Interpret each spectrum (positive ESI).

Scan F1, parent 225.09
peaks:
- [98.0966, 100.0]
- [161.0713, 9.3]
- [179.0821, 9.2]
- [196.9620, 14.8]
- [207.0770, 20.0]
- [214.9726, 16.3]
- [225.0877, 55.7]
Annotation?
Low-mass fragments fit 98.0966 C6H12N+. Retention time: 3.0 min.

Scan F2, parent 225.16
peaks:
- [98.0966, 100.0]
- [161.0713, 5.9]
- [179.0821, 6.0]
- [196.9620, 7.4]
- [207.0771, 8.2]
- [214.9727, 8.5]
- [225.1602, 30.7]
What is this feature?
Low-mass fragments fit 98.0966 C6H12N+. Retention time: 3.0 min.

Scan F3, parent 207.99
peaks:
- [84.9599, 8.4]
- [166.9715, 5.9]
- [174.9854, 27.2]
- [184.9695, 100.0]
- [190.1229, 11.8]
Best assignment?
Likely inorganic or metal-containing ion. Retention time: 3.0 min.

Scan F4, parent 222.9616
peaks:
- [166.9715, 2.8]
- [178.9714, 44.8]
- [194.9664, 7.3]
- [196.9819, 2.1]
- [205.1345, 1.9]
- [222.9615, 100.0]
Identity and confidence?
Likely inorganic or metal-containing ion. Retention time: 3.0 min.

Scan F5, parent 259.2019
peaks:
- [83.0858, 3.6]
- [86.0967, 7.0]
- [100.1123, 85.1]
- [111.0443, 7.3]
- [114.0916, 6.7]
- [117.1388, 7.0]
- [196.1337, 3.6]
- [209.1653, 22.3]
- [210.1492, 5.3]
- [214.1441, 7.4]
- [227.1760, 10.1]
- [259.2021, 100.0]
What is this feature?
Low-mass fragments fit 117.1388 C6H17N2+, 114.0916 C6H12NO+, 100.1123 C6H14N+, 86.0967 C5H12N+. Retention time: 3.0 min.

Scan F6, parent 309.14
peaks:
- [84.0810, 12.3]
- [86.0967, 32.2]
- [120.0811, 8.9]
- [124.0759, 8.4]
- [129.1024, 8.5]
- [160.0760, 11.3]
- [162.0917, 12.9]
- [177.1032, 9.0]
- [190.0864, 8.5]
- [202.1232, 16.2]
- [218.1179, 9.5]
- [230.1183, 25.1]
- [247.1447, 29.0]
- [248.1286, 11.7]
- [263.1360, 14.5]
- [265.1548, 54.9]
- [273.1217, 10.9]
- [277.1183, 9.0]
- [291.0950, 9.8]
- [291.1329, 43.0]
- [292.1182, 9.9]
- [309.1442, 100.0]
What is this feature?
Probably not a sample metabolite as such: calcium adduct ion, CaC10H27N3O3S+. Retention time: 3.1 min.

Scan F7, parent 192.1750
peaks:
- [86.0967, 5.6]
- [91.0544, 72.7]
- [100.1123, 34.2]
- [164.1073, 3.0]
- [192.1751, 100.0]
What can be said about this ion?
Low-mass fragments fit 100.1123 C6H14N+, 91.0544 C7H7+, 86.0967 C5H12N+. Retention time: 3.1 min.

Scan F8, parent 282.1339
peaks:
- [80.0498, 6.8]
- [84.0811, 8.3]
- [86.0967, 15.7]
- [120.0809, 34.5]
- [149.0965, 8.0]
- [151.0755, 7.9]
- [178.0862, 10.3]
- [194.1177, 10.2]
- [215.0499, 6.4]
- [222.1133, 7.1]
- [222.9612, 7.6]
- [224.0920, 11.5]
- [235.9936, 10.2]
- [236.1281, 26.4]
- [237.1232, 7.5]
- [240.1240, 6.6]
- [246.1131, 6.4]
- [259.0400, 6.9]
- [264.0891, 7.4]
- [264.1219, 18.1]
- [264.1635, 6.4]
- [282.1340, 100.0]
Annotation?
Low-mass fragments fit 149.0965 C10H13O+, 120.0809 C8H10N+, 86.0967 C5H12N+, 84.0811 C5H10N+, 80.0498 C5H6N+. Retention time: 3.1 min.

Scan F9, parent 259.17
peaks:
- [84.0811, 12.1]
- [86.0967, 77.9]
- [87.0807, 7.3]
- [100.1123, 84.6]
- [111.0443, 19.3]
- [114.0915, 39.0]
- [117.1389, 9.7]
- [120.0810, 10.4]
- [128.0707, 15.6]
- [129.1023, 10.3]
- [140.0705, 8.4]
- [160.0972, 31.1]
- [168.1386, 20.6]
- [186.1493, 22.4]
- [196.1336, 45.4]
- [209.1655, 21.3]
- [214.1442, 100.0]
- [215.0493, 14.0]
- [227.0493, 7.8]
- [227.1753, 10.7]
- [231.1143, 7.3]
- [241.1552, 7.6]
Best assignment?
Low-mass fragments fit 117.1389 C6H17N2+, 111.0443 C6H7O2+, 100.1123 C6H14N+, 87.0807 C5H11O+, 86.0967 C5H12N+, 84.0811 C5H10N+. Retention time: 3.1 min.

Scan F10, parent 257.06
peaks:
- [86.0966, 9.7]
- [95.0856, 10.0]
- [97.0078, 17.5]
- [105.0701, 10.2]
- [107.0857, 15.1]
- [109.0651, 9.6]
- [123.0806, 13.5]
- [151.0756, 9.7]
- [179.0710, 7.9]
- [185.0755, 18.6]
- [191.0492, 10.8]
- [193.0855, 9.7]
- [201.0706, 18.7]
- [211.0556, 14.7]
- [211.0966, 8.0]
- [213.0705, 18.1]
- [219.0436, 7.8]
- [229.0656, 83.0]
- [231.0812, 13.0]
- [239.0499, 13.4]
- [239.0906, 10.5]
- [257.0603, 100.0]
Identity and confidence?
Low-mass fragments fit 123.0806 C8H11O+, 109.0651 C7H9O+, 107.0857 C8H11+, 105.0701 C8H9+, 95.0856 C7H11+. Retention time: 3.2 min.

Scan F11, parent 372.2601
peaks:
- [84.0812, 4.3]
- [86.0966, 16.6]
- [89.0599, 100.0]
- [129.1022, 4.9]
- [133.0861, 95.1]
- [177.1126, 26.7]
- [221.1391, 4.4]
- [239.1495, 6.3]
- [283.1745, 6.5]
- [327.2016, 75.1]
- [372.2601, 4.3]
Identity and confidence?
Low-mass fragments fit 133.0861 C6H13O3+, 89.0599 C4H9O2+, 86.0966 C5H12N+. Retention time: 3.2 min.

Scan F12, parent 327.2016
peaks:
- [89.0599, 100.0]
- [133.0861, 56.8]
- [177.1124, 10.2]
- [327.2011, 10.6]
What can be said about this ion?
Low-mass fragments fit 133.0861 C6H13O3+, 89.0599 C4H9O2+. Retention time: 3.2 min.

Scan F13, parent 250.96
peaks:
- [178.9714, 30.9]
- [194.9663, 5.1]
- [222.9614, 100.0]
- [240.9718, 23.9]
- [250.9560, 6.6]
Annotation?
Likely inorganic or metal-containing ion. Retention time: 3.2 min.

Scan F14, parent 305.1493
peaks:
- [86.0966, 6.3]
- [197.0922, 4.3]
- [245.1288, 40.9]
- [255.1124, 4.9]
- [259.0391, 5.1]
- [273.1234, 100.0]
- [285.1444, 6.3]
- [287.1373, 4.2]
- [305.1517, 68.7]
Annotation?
Low-mass fragments fit 86.0966 C5H12N+. Retention time: 3.2 min.

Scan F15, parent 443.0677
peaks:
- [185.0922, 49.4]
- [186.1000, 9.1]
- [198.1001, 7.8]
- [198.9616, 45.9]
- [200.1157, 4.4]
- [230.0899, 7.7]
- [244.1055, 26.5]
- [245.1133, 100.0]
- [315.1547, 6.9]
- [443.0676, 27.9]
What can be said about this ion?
Unknown. Retention time: 3.2 min.

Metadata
Organism listed for the study: Pseudonitzschia
MS platform: Q-Exactive
Study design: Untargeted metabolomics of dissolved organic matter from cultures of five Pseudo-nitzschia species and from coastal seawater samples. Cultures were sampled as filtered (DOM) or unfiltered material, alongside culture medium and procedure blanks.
Run details: material: coastal seawater dissolved organic matter; extract: unfiltered; setting: coastal seawater site
Dataset: Pseudonitzschia Metabolomes
